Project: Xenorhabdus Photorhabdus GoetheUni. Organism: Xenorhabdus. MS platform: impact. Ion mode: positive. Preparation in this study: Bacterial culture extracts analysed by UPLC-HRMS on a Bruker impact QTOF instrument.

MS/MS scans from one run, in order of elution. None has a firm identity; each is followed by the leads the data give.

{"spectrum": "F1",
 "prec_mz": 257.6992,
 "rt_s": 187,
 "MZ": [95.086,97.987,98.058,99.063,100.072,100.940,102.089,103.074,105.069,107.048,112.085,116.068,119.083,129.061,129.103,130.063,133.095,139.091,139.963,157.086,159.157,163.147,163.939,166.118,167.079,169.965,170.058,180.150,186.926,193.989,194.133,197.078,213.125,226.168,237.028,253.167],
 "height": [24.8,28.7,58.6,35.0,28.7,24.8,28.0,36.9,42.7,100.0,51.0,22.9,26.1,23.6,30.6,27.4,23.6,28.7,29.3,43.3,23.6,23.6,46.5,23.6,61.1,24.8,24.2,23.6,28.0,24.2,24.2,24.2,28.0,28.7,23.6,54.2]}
Formula: undetermined. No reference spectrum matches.

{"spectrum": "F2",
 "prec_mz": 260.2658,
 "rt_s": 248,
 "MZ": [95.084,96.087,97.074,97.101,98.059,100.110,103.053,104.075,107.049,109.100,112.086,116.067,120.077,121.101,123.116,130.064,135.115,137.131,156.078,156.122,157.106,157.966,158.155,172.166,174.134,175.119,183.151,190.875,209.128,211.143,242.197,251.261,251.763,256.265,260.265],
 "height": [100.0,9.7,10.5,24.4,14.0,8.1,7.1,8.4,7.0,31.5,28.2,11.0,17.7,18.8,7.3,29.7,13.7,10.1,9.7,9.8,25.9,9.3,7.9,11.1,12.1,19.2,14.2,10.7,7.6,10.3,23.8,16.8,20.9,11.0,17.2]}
Low-mass fragments fit 100.110 C6H14N+. Formula: undetermined. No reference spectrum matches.

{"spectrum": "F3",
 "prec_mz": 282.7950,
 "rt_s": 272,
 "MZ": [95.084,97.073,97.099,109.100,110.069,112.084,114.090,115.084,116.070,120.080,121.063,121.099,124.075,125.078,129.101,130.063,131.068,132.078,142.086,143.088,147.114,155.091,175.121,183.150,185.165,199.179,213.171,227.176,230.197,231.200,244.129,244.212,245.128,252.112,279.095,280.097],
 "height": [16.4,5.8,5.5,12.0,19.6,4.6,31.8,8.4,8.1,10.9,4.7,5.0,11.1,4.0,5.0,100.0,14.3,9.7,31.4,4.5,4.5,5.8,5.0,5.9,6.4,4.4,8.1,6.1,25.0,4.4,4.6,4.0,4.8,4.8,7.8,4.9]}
Formula: undetermined. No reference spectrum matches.

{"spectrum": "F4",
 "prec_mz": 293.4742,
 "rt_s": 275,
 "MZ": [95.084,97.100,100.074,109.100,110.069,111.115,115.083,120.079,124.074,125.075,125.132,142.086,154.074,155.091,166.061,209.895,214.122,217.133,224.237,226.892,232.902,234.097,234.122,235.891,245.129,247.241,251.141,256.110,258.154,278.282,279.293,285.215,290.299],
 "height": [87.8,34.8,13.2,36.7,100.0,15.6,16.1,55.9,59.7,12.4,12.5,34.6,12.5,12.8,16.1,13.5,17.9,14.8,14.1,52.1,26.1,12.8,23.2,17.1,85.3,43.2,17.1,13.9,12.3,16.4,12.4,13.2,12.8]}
Formula: undetermined. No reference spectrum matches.

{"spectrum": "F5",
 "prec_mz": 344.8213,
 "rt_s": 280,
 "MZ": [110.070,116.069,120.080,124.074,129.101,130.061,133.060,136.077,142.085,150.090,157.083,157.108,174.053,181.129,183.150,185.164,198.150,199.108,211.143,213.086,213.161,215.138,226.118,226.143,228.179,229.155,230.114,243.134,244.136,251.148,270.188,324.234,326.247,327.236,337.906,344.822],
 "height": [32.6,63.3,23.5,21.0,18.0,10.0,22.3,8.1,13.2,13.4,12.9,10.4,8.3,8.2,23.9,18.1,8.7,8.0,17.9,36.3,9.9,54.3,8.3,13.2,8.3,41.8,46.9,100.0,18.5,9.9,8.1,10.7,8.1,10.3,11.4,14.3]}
Low-mass fragments fit 116.069 C5H10NO2+. Formula: undetermined. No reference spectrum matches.

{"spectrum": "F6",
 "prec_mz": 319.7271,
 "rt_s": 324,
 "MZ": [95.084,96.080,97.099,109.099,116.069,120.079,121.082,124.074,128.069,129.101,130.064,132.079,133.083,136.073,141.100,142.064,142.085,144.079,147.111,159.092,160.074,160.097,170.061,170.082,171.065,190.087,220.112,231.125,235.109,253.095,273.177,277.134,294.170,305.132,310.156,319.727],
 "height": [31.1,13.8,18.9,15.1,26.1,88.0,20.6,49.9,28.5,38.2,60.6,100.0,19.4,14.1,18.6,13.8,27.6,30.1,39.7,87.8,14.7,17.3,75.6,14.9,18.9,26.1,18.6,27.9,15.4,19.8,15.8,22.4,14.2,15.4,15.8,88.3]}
Low-mass fragments fit 116.069 C5H10NO2+, 97.099 C7H13+, 96.080 C6H10N+. Formula: undetermined. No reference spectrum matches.

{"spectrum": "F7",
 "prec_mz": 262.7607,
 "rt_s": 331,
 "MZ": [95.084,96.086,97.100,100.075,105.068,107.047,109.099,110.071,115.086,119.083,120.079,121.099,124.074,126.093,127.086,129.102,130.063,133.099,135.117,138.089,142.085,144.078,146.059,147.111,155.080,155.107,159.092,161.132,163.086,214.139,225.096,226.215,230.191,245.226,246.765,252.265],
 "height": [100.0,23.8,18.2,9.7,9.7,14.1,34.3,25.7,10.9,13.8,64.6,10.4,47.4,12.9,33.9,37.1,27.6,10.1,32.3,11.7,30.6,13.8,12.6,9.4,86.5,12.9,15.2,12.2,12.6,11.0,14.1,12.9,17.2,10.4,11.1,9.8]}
Formula: undetermined. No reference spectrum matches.

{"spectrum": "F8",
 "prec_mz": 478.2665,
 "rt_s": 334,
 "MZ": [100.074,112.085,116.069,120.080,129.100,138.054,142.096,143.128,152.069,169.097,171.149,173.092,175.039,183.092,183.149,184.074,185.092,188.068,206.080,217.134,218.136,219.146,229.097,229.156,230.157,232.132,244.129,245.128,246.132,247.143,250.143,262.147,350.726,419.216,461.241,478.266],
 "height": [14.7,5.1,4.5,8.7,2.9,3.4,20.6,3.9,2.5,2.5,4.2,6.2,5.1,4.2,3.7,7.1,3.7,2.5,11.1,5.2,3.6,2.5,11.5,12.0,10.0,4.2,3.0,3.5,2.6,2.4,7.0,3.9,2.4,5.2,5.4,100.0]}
Precursor loses NH3 to 461.241. Low-mass fragments fit 116.069 C5H10NO2+. Formula candidates: C25H40N3O4S+, score 0.12. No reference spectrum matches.

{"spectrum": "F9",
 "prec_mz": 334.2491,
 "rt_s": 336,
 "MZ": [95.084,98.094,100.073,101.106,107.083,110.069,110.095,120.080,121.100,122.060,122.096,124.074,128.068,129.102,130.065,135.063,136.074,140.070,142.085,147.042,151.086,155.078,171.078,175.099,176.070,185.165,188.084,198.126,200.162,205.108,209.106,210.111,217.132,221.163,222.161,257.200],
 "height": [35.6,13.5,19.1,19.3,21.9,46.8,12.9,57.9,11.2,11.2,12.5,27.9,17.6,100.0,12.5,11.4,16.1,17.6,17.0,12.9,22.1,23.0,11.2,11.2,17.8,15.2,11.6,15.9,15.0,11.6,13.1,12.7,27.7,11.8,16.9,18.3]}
Low-mass fragments fit 121.100 C9H13+, 101.106 C5H13N2+, 98.094 C6H12N+. Formula candidates: C19H32N3O2+, score 0.08. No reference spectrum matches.

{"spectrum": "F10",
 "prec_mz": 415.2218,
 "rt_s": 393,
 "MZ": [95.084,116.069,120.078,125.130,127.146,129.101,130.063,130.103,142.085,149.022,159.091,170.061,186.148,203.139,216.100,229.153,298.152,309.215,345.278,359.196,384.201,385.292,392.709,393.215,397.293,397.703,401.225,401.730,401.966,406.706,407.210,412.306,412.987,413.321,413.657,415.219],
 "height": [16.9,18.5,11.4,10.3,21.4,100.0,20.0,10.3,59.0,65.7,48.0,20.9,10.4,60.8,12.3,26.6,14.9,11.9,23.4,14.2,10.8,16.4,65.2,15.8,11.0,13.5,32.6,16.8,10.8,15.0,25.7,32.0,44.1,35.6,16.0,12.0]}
Low-mass fragments fit 127.146 C9H19+, 125.130 C9H17+, 116.069 C5H10NO2+. Formula: undetermined. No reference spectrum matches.

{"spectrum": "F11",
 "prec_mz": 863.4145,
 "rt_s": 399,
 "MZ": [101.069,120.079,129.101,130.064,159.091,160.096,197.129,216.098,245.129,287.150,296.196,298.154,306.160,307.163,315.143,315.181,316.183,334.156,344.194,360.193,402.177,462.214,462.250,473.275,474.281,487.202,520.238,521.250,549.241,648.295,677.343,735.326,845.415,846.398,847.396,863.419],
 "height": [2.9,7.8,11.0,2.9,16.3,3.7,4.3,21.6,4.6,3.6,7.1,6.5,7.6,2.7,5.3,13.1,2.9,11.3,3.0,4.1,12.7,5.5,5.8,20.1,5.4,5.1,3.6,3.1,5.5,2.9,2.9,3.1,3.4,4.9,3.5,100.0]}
Low-mass fragments fit 130.064 C9H8N+, 101.069 C4H9N2O+. Formula: undetermined. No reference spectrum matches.

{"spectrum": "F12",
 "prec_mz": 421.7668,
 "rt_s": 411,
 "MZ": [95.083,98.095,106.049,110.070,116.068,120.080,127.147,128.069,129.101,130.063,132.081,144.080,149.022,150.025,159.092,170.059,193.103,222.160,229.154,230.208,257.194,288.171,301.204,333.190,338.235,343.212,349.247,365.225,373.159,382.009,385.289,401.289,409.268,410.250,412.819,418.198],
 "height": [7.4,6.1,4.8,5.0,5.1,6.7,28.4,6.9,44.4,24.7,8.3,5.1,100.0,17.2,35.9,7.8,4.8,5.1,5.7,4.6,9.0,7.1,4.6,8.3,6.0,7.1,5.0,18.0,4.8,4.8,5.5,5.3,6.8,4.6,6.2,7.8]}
Low-mass fragments fit 127.147 C9H19+, 116.068 C5H10NO2+, 98.095 C6H12N+. Formula: undetermined. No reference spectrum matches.

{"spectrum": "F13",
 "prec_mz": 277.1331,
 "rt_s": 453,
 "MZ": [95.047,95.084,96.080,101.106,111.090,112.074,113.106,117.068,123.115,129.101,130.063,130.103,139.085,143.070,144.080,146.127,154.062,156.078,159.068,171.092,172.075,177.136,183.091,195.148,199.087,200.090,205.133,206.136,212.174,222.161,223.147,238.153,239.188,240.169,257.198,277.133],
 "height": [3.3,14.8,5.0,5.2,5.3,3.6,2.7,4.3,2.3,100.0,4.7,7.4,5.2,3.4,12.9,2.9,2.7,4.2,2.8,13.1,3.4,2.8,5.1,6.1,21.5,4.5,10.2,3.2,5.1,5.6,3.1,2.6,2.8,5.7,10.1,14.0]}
Precursor loses C6H6 to 199.087. Low-mass fragments fit 101.106 C5H13N2+. Formula: undetermined. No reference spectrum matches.

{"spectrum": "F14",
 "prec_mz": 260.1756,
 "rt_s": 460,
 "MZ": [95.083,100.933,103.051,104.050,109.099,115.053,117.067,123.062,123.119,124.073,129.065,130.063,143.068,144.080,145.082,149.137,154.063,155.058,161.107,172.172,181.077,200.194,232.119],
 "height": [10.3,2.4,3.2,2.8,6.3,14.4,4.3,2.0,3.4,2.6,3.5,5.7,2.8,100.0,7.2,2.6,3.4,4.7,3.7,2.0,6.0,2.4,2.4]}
C15H22N3O+; most likely C15H21N3O as [M+H]+. No structure assigned. Confidence 0.85.
Assigned peaks: 144.080 C10H10N+; 130.063 C9H8N+; 117.067 C9H9+; 115.053 C9H7+; 109.099 C8H13+; 95.083 C7H11+

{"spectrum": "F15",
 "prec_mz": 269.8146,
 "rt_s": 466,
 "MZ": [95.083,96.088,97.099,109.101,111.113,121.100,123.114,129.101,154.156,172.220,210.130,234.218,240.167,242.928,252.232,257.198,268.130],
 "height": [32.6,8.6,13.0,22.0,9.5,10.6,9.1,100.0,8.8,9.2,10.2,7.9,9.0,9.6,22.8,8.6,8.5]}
Formula: undetermined. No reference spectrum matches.

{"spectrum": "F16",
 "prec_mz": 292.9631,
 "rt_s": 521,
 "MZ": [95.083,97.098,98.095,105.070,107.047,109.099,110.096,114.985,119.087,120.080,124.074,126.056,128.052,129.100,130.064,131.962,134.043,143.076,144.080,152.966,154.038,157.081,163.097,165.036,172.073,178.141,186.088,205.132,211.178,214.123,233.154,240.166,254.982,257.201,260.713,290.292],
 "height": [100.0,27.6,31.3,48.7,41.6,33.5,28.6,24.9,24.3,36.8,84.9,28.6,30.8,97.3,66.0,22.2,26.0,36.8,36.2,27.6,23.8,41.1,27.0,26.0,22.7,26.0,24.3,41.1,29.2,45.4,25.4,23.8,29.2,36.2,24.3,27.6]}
Formula: undetermined. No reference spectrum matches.
